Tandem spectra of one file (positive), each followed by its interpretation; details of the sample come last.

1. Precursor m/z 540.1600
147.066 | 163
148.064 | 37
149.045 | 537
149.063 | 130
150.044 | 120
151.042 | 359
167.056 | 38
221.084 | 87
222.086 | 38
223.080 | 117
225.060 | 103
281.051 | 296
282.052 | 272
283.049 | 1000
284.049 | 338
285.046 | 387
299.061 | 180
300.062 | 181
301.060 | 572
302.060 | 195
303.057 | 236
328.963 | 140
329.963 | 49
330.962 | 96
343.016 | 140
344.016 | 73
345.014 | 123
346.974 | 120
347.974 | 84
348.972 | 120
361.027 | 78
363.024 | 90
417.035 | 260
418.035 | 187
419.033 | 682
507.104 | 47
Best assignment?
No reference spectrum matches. No confident formula. Small ions: 149.045 C5H9O5+, 147.066 C6H11O4+. RT = 18.6 min

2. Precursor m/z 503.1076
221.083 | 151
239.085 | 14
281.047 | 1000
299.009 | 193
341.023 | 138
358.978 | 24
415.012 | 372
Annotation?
Likely siloxane background ion. This scan alone may not settle the call. Estimated probability 0.93. RT = 18.6 min

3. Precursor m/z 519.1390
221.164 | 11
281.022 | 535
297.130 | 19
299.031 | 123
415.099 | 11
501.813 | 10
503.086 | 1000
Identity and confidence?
Likely siloxane background ion. This scan alone may not settle the call. Estimated probability 0.93. RT = 18.6 min

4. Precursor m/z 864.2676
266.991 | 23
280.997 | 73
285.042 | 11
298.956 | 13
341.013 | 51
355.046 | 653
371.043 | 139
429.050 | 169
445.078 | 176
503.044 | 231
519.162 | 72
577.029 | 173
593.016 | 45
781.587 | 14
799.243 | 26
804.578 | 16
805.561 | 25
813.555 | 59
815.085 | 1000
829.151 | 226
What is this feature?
Likely siloxane background ion. This scan alone may not settle the call. Estimated probability 0.93. RT = 18.7 min

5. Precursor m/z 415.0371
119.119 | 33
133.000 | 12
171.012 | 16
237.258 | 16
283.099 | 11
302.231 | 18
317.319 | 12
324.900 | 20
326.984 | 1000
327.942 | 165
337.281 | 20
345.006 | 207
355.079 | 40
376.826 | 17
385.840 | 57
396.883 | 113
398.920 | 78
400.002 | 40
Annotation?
Likely inorganic or metal-containing ion. This scan alone may not settle the call. Estimated probability 0.78. RT = 18.7 min

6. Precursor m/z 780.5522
95.085 | 20
109.101 | 15
123.117 | 14
146.982 | 1000 <C2H5NaO4P+>
239.238 | 20
263.238 | 22
342.081 | 90
441.239 | 22
465.239 | 69 <C23H39NaO6P+>
478.329 | 11
502.331 | 13
575.505 | 507 <C37H67O4+>
597.487 | 888
721.480 | 188 <C39H71NaO8P+ loss of C3H9N>
780.554 | 64 <C42H80NNaO8P+ (precursor)>
Best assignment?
Likely formula C42H80NO8P ([M+Na]+, ion C42H80NNaO8P+). Estimated probability 0.83. RT = 18.8 min

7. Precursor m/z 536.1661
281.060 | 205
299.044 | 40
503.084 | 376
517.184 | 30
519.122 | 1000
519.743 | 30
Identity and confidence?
Likely siloxane background ion. This scan alone may not settle the call. Estimated probability 0.93. RT = 18.8 min

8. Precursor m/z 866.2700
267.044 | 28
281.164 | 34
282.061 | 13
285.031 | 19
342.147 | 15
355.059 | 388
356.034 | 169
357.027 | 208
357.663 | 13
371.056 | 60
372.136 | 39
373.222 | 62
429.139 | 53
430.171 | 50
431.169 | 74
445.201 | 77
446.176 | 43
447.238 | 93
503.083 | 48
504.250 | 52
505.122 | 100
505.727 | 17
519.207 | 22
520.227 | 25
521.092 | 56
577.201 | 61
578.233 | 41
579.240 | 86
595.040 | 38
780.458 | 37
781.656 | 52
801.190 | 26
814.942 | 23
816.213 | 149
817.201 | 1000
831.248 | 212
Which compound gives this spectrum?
Likely siloxane background ion. This scan alone may not settle the call. Estimated probability 0.93. RT = 18.9 min

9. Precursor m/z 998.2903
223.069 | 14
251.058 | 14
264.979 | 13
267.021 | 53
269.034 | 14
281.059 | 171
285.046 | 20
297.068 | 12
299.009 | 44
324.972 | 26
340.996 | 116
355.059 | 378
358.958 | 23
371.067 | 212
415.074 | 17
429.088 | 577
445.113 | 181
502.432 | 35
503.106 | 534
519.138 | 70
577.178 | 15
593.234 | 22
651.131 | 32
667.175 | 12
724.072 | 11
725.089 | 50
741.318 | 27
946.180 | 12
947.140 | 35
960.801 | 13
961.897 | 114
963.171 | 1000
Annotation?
Likely siloxane background ion. This scan alone may not settle the call. Estimated probability 0.93. RT = 18.9 min

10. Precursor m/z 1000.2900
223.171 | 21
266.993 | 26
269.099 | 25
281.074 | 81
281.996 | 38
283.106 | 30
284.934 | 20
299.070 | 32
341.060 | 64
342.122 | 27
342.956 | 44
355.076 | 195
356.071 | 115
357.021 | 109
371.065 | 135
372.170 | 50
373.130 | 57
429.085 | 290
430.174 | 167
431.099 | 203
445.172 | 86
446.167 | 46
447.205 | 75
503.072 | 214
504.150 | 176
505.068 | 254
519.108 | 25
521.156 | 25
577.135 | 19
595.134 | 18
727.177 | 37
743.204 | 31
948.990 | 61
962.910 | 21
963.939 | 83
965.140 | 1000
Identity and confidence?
Likely siloxane background ion. This scan alone may not settle the call. Estimated probability 0.93. RT = 19.0 min

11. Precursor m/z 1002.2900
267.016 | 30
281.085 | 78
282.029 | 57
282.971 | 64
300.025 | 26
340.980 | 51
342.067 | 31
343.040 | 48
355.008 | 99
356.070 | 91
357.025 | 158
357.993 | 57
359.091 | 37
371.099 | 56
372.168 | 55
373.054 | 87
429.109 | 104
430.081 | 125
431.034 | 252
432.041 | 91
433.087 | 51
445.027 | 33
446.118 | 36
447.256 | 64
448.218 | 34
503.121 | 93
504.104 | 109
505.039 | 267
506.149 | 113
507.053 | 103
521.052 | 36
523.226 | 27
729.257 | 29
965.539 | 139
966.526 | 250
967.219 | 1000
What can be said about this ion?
Likely siloxane background ion. This scan alone may not settle the call. Estimated probability 0.93. RT = 19.0 min

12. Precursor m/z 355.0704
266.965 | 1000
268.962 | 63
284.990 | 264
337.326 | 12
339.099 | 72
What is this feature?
Likely siloxane background ion. This scan alone may not settle the call. Estimated probability 0.93. RT = 19.0 min

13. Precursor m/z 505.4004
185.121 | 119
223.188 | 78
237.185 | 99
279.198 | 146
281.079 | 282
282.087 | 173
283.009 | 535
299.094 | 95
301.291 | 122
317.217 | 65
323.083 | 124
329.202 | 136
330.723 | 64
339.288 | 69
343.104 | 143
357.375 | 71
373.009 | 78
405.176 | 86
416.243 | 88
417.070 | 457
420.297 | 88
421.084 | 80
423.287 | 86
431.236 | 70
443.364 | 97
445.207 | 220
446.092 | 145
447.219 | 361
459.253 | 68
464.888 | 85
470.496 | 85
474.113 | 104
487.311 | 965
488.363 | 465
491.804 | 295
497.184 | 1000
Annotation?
Best ion formula, uncertain: C30H53N2O4+. This scan alone may not settle the call. RT = 19.2 min

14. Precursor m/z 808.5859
184.054 | 1000
496.317 | 13
552.344 | 12
623.513 | 20
624.511 | 70 <C37H71NO4P+ loss of C9H12O4>
625.507 | 78
628.626 | 47
646.545 | 18
747.595 | 55
748.530 | 555 <C43H75NO7P+ loss of C3H8O>
749.489 | 592
What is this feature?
A weak lead: PC 38:5, C46H82NO8P, [M+H]+. This scan alone may not settle the call. Estimated probability 0.68. RT = 19.4 min

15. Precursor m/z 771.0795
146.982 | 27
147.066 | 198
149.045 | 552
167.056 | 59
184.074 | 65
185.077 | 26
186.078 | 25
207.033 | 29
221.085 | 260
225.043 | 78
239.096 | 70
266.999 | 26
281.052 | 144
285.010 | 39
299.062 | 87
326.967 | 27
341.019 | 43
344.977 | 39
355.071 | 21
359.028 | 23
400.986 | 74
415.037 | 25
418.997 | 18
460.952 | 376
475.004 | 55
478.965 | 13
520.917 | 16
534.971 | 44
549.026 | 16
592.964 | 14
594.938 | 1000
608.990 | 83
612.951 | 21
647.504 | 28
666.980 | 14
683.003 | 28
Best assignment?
Likely siloxane background ion. Estimated probability 0.95. RT = 19.5 min

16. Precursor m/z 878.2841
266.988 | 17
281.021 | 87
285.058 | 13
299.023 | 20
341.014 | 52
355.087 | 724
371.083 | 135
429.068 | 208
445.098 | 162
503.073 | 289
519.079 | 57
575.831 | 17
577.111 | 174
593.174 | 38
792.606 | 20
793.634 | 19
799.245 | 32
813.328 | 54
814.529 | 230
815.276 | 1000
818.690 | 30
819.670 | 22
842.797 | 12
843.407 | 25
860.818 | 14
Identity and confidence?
Likely siloxane background ion. This scan alone may not settle the call. Estimated probability 0.93. RT = 19.7 min

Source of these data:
Acquired on: LTQ Velos ETD
Preparation in this study: Modified Folch (MPLEx) extraction of 200 µL CSF; lipids reconstituted in methanol, CSH C18 UPLC, Velos-ETD Orbitrap, positive mode, HCD and CID fragmentation.
Method: lipidomics LC-MS/MS positive mode
Run type: pooled QC
Data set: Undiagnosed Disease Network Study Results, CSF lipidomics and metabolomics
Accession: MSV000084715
